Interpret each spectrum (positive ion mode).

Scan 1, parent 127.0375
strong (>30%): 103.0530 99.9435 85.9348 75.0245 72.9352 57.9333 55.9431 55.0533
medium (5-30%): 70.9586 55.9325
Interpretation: Ion formula C6H7O3+; adduct and structure open. A better scan would help confirm this. Some main peaks are unassigned, so the spectrum may be mixed. RT = 8 s

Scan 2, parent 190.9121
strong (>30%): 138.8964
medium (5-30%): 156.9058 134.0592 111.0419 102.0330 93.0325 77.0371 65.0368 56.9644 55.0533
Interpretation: Not annotated. RT = 220 s

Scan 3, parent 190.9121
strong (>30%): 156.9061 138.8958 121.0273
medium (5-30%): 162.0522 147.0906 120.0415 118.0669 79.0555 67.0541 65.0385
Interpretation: No confident match or formula. RT = 287 s

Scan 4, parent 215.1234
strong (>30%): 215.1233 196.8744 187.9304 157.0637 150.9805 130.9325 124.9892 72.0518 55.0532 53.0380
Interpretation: Unassigned. RT = 786 s

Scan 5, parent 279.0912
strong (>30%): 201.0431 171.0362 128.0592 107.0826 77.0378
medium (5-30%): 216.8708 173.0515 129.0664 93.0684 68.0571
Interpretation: Ion formula C18H16OP+; adduct and structure open. Some main peaks are unassigned, so the spectrum may be mixed. RT = 1617 s

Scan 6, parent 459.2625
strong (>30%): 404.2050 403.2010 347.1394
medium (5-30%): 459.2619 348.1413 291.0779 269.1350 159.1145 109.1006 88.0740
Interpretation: Mass differences fit C4H8 to 403.2010. Fragments with one fitting formula: 109.1006 C8H13+, 88.0740 C4H10NO+. RT = 2140 s

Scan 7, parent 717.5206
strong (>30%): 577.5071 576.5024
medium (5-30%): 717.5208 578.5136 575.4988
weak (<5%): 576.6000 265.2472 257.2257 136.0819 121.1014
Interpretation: Ion formula C39H75NO8P+; adduct and structure open. The selected precursor is its M+1 isotope peak. RT = 2175 s

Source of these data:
Sample origin: Brachypodium distachyon and Pseudomonas fluorescens
Acquired on: 6520 Quadrupole Time-of-Flight LC/MS
Preparation in this study: Nutrient solution centrifuged, 1.6 mL dried and redissolved in 100 uL water; 20 uL injected on C18 (Hypersil Gold AQ) column, water/acetonitrile formic acid gradient, Agilent 6520 qTOF, positive mode, m/z 100-1500.
Strain: Bd21 and SBW25
Material: plant growth solution
Study: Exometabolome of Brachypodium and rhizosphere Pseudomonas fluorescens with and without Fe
